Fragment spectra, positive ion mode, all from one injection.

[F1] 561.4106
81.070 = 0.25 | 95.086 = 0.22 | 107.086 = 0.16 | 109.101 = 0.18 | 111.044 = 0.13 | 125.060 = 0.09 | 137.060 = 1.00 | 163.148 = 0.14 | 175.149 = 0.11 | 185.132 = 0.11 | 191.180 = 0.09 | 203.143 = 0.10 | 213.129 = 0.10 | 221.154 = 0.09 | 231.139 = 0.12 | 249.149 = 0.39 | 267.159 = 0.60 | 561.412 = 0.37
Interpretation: Fragments with one fitting formula: 163.148 C12H19+, 125.060 C7H9O2+, 111.044 C6H7O2+, 109.101 C8H13+, 107.086 C8H11+, 95.086 C7H11+, 81.070 C6H9+. Formula candidates: C29H57N2O8+ (score 0.32, explains 93%). It comes off at 7.9 min.

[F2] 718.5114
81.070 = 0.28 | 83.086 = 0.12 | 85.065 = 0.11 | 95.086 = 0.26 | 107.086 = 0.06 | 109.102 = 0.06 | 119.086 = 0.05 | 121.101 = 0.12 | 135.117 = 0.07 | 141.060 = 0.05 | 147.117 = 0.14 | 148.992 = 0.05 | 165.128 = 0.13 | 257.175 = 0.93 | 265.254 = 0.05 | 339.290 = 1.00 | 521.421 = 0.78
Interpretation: Formula candidates: C38H72NO11+ (score 0.84, explains 91%). Assuming C38H72NO11+: peaks explained: 521.421 C32H57O5+, 339.290 C21H39O3+, 257.175 C14H25O4+, 165.128 C11H17O+, 147.117 C11H15+, 135.117 C10H15+, 121.101 C9H13+, 119.086 C9H11+, 109.102 C8H13+, 107.086 C8H11+, 95.086 C7H11+, 85.065 C5H9O+, 83.086 C6H11+, 81.070 C6H9+. It comes off at 7.9 min.

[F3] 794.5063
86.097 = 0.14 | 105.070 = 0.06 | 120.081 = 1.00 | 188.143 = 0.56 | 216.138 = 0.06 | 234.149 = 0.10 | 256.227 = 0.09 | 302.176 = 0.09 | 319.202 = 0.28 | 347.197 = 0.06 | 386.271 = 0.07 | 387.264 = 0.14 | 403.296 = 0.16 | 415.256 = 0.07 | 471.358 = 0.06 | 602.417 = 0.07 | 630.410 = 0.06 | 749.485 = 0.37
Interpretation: Ion C44H68N5O8+, likely [M+NH4]+ of C44H64N4O8; structure open. (p = 0.76). It comes off at 7.8 min.
Assigned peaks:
- m/z 749.485 C43H65N4O7+ loss of CH3NO
- m/z 630.410 C35H56N3O7+
- m/z 602.417 C34H56N3O6+
- m/z 471.358 C29H47N2O3+
- m/z 415.256 C19H35N4O6+
- m/z 403.296 C24H39N2O3+
- m/z 387.264 C23H35N2O3+
- m/z 386.271 C24H36NO3+
- m/z 347.197 C19H27N2O4+
- m/z 319.202 C18H27N2O3+
- m/z 302.176 C18H24NO3+
- m/z 256.227 C15H30NO2+
- m/z 234.149 C14H20NO2+
- m/z 216.138 C14H18NO+
- m/z 188.143 C13H18N+
- m/z 120.081 C8H10N+
- m/z 105.070 C8H9+
- m/z 86.097 C5H12N+

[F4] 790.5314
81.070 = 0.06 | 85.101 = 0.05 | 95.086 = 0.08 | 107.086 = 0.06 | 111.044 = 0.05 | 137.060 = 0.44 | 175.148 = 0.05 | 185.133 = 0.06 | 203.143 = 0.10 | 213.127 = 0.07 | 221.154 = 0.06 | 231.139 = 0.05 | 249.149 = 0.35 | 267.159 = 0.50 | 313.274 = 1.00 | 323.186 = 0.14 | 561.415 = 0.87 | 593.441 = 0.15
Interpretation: Fragments with one fitting formula: 111.044 C6H7O2+, 107.086 C8H11+, 95.086 C7H11+, 85.101 C6H13+, 81.070 C6H9+. It comes off at 7.9 min.

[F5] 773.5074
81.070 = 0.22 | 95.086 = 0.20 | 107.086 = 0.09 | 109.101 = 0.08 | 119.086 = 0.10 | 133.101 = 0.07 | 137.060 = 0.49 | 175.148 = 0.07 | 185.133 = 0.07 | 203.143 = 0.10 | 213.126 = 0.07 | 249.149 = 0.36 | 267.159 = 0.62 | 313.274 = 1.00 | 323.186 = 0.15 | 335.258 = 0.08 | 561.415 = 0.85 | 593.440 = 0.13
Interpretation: Tentative composition C41H73O13+. (p = 0.65). It comes off at 7.9 min.
Assigned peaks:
- m/z 593.440 C35H61O7+
- m/z 561.415 C34H57O6+
- m/z 335.258 C21H35O3+
- m/z 323.186 C18H27O5+
- m/z 313.274 C19H37O3+
- m/z 267.159 C15H23O4+
- m/z 249.149 C15H21O3+
- m/z 203.143 C14H19O+
- m/z 185.133 C14H17+
- m/z 175.148 C13H19+
- m/z 137.060 C8H9O2+
- m/z 133.101 C10H13+
- m/z 119.086 C9H11+
- m/z 109.101 C8H13+
- m/z 107.086 C8H11+
- m/z 95.086 C7H11+
- m/z 81.070 C6H9+

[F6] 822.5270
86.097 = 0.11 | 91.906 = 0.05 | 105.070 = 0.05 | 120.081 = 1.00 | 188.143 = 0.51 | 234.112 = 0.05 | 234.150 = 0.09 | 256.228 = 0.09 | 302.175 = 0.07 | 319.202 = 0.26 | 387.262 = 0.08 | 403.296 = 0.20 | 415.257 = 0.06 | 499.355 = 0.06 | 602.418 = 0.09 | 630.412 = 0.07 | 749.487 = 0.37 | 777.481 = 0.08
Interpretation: Fragments with one fitting formula: 120.081 C8H10N+, 105.070 C8H9+, 86.097 C5H12N+. It comes off at 7.7 min.

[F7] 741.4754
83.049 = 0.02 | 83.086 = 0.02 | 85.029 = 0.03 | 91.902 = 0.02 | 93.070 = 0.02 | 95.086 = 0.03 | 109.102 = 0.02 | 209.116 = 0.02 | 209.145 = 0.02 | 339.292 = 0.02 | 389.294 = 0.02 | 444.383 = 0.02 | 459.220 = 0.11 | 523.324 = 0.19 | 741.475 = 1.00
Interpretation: Tentative composition C40H69O12+. This scan alone may not settle the call. It comes off at 7.8 min.

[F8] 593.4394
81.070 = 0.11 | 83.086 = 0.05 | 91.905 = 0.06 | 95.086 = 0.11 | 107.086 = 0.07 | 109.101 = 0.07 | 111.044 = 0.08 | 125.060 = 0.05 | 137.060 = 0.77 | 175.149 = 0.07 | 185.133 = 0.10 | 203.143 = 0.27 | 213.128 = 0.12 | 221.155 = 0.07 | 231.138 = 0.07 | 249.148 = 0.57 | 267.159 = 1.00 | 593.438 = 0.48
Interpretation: Tentative composition C35H61O7+. (p = 0.51). It comes off at 7.9 min.
Assigned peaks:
- m/z 593.438 C35H61O7+ precursor
- m/z 267.159 C15H23O4+
- m/z 249.148 C15H21O3+
- m/z 231.138 C15H19O2+
- m/z 221.155 C14H21O2+
- m/z 213.128 C15H17O+
- m/z 203.143 C14H19O+
- m/z 185.133 C14H17+
- m/z 175.149 C13H19+
- m/z 137.060 C8H9O2+
- m/z 125.060 C7H9O2+
- m/z 111.044 C6H7O2+
- m/z 109.101 C8H13+
- m/z 107.086 C8H11+
- m/z 95.086 C7H11+
- m/z 83.086 C6H11+
- m/z 81.070 C6H9+

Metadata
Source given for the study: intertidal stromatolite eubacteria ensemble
MS platform: Q Exactive
Preparation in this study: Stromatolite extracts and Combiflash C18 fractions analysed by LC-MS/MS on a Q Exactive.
Setting: intertidal pool
Dataset: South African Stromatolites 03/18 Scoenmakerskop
